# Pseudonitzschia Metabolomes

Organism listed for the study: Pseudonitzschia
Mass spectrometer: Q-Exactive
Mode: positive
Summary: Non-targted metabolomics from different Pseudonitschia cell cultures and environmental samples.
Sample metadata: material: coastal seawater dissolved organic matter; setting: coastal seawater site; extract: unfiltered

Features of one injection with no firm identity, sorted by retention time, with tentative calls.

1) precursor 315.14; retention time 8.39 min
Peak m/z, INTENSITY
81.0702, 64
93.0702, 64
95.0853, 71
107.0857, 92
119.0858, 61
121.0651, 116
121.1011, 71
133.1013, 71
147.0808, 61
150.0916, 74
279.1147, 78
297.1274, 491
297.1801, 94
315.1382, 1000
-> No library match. Formula: undetermined. Low-mass fragments fit 133.1013 C10H13+, 121.1011 C9H13+, 121.0651 C8H9O+, 119.0858 C9H11+, 107.0857 C8H11+, 95.0853 C7H11+, 93.0702 C7H9+, 81.0702 C6H9+.

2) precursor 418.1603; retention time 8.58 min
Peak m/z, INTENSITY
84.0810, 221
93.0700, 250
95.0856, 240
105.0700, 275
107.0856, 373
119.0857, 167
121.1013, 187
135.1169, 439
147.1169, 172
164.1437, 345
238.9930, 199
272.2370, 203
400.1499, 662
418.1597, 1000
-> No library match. Formula: undetermined. Low-mass fragments fit 164.1437 C11H18N+, 147.1169 C11H15+, 135.1169 C10H15+, 121.1013 C9H13+, 119.0857 C9H11+, 107.0856 C8H11+, 105.0700 C8H9+, 95.0856 C7H11+, 93.0700 C7H9+, 84.0810 C5H10N+.

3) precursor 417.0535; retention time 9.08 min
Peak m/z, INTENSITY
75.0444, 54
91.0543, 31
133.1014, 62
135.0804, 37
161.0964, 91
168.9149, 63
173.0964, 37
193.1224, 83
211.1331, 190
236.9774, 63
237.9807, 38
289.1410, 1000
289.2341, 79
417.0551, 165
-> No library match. Formula: undetermined. Low-mass fragments fit 133.1014 C10H13+, 75.0444 C3H7O2+.

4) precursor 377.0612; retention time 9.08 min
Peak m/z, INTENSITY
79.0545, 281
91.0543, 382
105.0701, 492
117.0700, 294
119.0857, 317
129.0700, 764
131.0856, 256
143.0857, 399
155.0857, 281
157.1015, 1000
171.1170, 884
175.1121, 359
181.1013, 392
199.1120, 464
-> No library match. Formula: undetermined. Low-mass fragments fit 171.1170 C13H15+, 157.1015 C12H13+, 155.0857 C12H11+, 143.0857 C11H11+, 131.0856 C10H11+, 129.0700 C10H9+, 119.0857 C9H11+, 117.0700 C9H9+, 105.0701 C8H9+, 91.0543 C7H7+, 79.0545 C6H7+.

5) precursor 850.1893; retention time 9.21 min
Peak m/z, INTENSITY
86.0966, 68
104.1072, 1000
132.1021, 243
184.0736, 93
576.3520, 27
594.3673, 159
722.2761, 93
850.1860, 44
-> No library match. Formula: undetermined. Low-mass fragments fit 132.1021 C6H14NO2+, 104.1072 C5H14NO+, 86.0966 C5H12N+.

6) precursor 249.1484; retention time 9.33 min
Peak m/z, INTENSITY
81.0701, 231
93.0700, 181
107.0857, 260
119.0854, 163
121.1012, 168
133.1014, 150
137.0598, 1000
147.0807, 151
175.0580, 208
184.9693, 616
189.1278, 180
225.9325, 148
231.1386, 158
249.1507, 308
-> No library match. Formula: undetermined. Low-mass fragments fit 133.1014 C10H13+, 121.1012 C9H13+, 119.0854 C9H11+, 107.0857 C8H11+, 93.0700 C7H9+, 81.0701 C6H9+.

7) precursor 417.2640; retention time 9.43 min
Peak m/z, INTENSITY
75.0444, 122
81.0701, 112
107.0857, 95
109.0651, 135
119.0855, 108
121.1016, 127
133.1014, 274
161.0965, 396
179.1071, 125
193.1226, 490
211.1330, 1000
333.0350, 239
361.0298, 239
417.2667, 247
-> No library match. Formula: undetermined. Low-mass fragments fit 133.1014 C10H13+, 121.1016 C9H13+, 119.0855 C9H11+, 109.0651 C7H9O+, 107.0857 C8H11+, 81.0701 C6H9+, 75.0444 C3H7O2+.

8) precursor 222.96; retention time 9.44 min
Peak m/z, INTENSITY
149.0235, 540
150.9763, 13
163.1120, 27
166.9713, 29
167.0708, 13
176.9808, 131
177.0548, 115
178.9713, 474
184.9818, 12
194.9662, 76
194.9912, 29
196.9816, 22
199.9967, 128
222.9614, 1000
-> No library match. Formula: undetermined.

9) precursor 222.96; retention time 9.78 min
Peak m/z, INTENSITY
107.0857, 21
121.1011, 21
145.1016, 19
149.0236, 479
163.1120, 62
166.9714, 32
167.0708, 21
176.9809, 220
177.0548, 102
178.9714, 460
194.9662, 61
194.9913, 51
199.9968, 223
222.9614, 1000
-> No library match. Formula: undetermined.

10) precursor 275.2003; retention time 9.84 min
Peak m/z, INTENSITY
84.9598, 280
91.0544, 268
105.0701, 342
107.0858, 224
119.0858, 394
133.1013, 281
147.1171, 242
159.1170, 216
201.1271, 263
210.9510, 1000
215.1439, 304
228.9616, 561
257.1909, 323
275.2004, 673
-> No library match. Formula: undetermined. Low-mass fragments fit 159.1170 C12H15+, 147.1171 C11H15+, 133.1013 C10H13+, 119.0858 C9H11+, 107.0858 C8H11+, 105.0701 C8H9+, 91.0544 C7H7+.

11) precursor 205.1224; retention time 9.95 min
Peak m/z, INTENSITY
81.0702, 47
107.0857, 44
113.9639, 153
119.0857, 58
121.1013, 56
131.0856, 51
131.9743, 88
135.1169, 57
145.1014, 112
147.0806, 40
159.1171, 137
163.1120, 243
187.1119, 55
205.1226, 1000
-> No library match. Formula: undetermined. Low-mass fragments fit 163.1120 C11H15O+, 159.1171 C12H15+, 145.1014 C11H13+, 135.1169 C10H15+, 131.0856 C10H11+, 121.1013 C9H13+, 119.0857 C9H11+, 107.0857 C8H11+, 81.0702 C6H9+.

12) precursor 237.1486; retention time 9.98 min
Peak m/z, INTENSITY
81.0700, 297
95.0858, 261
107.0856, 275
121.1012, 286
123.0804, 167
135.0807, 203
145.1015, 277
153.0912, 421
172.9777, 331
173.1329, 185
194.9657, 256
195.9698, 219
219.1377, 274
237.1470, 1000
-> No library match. Formula: undetermined. Low-mass fragments fit 173.1329 C13H17+, 145.1015 C11H13+, 135.0807 C9H11O+, 123.0804 C8H11O+, 121.1012 C9H13+, 107.0856 C8H11+, 95.0858 C7H11+, 81.0700 C6H9+.

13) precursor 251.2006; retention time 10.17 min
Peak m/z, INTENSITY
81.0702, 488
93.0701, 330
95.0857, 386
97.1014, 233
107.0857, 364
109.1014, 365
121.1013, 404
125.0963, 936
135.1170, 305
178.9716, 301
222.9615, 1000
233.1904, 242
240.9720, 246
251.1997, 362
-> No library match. Formula: undetermined. Low-mass fragments fit 135.1170 C10H15+, 125.0963 C8H13O+, 121.1013 C9H13+, 109.1014 C8H13+, 107.0857 C8H11+, 97.1014 C7H13+, 95.0857 C7H11+, 93.0701 C7H9+, 81.0702 C6H9+.

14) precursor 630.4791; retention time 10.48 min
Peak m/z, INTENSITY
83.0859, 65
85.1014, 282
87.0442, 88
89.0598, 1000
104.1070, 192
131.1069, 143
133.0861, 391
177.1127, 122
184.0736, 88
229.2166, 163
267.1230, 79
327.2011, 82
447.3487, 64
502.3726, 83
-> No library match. Formula: undetermined. Low-mass fragments fit 133.0861 C6H13O3+, 131.1069 C7H15O2+, 104.1070 C5H14NO+, 89.0598 C4H9O2+, 87.0442 C4H7O2+, 85.1014 C6H13+, 83.0859 C6H11+.

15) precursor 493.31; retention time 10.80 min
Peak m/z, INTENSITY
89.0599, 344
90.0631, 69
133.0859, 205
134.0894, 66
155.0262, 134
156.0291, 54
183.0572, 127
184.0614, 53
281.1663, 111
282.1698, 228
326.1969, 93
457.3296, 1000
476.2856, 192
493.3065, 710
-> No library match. Formula: undetermined. Low-mass fragments fit 133.0859 C6H13O3+, 89.0599 C4H9O2+.
